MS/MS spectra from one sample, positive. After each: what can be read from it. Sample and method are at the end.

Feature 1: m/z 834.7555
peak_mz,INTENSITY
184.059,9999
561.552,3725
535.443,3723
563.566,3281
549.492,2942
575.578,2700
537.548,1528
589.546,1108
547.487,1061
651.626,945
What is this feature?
Tentative composition C52H100NO6+. Observed at 41.3 min.

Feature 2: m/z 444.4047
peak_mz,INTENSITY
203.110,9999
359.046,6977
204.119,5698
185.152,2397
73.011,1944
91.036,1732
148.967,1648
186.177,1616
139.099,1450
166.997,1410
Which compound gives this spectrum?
Tentative composition C26H54NO4+. A better scan would help confirm this. Much of the strong signal is not assigned to this ion. Observed at 41.3 min.

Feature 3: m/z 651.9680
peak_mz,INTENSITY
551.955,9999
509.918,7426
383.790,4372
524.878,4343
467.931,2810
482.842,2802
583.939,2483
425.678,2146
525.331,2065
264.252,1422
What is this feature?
Reads as inorganic or metal-containing ion. (p = 0.65). Observed at 41.3 min.

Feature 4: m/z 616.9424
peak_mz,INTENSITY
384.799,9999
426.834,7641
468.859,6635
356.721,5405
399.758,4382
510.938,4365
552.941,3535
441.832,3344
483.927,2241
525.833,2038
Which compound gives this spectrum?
Reads as inorganic or metal-containing ion. (p = 0.65). Observed at 41.3 min.

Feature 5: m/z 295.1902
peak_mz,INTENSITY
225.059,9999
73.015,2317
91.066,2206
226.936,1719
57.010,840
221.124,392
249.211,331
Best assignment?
Reads as siloxane background ion. A better scan would help confirm this. (p = 0.93). Observed at 41.3 min.

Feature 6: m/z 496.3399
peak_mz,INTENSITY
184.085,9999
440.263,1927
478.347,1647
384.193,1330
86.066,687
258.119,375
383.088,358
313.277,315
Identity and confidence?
Tentative composition C24H51NO7P+. Likely class: Glycerophospholipids. (p = 0.71). Observed at 41.3 min.

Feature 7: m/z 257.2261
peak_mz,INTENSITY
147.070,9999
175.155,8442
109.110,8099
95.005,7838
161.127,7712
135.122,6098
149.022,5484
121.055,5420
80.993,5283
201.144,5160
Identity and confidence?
The ion is C19H29+. A better scan would help confirm this. Much of the strong signal is not assigned to this ion. Observed at 41.3 min.

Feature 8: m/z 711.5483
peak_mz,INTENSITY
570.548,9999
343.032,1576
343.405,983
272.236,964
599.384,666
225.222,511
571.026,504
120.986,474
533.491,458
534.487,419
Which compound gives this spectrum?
Tentative composition C47H76KO2+. Another ion of the same compound would help confirm this. Much of the strong signal is not assigned to this ion. Observed at 41.3 min.

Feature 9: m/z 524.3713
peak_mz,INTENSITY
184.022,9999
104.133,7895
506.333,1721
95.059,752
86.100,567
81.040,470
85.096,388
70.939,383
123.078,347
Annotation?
Tentative composition C26H55NO7P+. A better scan would help confirm this. Much of the strong signal is not assigned to this ion. Observed at 41.3 min.

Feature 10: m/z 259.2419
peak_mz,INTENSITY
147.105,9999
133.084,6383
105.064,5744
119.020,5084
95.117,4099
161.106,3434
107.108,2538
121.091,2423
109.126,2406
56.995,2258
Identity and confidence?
The ion is C19H31+. A better scan would help confirm this. Much of the strong signal is not assigned to this ion. Observed at 41.3 min.

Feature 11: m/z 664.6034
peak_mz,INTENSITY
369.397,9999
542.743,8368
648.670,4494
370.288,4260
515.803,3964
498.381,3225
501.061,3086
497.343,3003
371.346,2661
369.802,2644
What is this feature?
Tentative composition C45H78NO2+. A better scan would help confirm this. Much of the strong signal is not assigned to this ion. Observed at 41.3 min.

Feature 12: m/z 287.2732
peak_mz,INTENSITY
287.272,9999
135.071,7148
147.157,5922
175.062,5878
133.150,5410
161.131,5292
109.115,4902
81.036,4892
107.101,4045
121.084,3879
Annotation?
The ion is C21H35+. A better scan would help confirm this. Much of the strong signal is not assigned to this ion. Observed at 41.3 min.

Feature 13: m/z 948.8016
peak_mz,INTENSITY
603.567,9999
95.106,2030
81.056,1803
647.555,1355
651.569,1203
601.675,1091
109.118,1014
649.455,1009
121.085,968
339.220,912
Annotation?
Tentative composition C61H106NO6+. Observed at 41.3 min.
Peak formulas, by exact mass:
  651.569 = C44H75O3+
  603.567 = C40H75O3+
  121.085 = C5H13O3+

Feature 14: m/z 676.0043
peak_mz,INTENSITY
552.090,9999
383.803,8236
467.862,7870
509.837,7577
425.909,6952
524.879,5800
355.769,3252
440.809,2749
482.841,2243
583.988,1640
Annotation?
Reads as inorganic or metal-containing ion. (p = 0.65). Observed at 41.3 min.

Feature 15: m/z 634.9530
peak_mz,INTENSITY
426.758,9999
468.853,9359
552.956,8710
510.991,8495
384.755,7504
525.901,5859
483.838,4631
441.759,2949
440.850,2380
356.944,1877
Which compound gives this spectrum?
Reads as inorganic or metal-containing ion. (p = 0.65). Observed at 41.3 min.

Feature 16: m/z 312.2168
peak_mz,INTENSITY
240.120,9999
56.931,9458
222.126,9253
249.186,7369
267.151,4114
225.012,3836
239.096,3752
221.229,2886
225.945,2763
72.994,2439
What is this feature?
Tentative composition C17H30NO4+. Much of the strong signal is not assigned to this ion. Observed at 41.3 min.

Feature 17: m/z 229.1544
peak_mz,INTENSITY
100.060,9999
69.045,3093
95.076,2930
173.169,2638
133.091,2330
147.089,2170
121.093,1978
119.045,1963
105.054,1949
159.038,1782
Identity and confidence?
Tentative composition C11H21N2O3+. A better scan would help confirm this. Observed at 41.3 min.

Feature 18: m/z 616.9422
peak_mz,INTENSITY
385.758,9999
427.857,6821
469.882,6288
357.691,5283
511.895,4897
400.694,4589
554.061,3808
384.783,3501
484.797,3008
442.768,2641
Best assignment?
Reads as inorganic or metal-containing ion. (p = 0.65). Observed at 41.3 min.

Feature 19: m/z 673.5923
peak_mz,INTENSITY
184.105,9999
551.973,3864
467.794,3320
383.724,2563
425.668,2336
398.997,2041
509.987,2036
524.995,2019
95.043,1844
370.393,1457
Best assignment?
The ion is C47H77O2+. A better scan would help confirm this. Much of the strong signal is not assigned to this ion. Observed at 41.3 min.

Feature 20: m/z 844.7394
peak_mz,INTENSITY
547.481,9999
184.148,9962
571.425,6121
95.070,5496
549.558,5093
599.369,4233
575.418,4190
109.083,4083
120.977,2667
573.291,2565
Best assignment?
The ion is C53H98NO6+. Much of the strong signal is not assigned to this ion. Observed at 41.3 min.

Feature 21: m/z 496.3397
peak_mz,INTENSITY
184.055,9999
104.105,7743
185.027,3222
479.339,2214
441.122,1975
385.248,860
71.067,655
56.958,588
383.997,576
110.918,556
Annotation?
Tentative composition C24H51NO7P+. Much of the strong signal is not assigned to this ion. Observed at 41.3 min.

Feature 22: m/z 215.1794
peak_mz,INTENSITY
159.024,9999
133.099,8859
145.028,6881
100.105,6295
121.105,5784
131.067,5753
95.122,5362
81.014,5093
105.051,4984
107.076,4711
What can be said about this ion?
No annotation. Observed at 41.3 min.

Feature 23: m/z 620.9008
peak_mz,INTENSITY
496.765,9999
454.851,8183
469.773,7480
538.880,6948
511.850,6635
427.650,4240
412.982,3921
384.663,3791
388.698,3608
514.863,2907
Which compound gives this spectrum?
Reads as inorganic or metal-containing ion. (p = 0.65). Observed at 41.4 min.

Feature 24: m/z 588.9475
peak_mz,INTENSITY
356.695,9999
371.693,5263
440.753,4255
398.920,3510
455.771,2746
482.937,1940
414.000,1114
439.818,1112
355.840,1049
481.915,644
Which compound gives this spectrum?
Reads as inorganic or metal-containing ion. (p = 0.65). Observed at 41.4 min.

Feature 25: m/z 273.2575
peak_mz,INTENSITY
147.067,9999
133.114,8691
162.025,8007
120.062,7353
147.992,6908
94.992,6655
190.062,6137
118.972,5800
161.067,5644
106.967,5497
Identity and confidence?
The ion is C20H33+. A better scan would help confirm this. Much of the strong signal is not assigned to this ion. Observed at 41.4 min.

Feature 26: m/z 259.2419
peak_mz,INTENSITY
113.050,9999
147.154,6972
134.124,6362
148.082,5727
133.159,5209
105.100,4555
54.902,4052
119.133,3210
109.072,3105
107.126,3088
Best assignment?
The ion is C19H31+. A better scan would help confirm this. Much of the strong signal is not assigned to this ion. Observed at 41.4 min.

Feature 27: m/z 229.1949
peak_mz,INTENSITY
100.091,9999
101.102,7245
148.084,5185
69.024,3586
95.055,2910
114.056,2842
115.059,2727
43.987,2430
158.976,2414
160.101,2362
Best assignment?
Unknown. Observed at 41.4 min.

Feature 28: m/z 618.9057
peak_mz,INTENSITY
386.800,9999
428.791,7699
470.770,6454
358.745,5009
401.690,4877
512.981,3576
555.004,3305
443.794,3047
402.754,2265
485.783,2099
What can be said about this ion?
Reads as inorganic or metal-containing ion. (p = 0.65). Observed at 41.4 min.

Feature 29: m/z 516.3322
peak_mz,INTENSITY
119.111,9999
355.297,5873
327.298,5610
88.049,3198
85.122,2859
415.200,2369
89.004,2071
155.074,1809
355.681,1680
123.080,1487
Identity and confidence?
No confident match or formula. Observed at 41.4 min.

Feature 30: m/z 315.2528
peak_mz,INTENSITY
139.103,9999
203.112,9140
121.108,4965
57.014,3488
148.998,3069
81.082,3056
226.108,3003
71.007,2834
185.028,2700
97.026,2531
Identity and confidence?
The ion is C18H35O4+. A better scan would help confirm this. Much of the strong signal is not assigned to this ion. Observed at 41.4 min.

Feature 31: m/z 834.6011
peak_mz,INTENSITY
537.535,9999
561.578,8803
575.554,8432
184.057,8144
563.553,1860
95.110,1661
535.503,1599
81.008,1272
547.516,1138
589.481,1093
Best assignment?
Tentative composition C48H85NO8P+. A better scan would help confirm this. Observed at 41.4 min.

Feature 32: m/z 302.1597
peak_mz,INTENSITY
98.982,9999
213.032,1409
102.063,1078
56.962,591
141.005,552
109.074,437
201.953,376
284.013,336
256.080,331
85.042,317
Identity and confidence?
The ion is C14H24NO6+. A better scan would help confirm this. Much of the strong signal is not assigned to this ion. Observed at 41.4 min.

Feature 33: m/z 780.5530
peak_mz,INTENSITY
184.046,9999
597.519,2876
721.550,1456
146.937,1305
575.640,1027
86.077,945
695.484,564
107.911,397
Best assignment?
Tentative composition C42H80NNaO8P+. A better scan would help confirm this. Observed at 41.4 min.

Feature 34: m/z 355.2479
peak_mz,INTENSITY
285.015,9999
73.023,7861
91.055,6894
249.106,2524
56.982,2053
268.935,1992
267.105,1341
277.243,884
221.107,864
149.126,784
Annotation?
Reads as siloxane background ion. A better scan would help confirm this. (p = 0.93). Observed at 41.4 min.

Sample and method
Sample origin: Homo sapiens
Instrument: Orbitrap Eclipse
Run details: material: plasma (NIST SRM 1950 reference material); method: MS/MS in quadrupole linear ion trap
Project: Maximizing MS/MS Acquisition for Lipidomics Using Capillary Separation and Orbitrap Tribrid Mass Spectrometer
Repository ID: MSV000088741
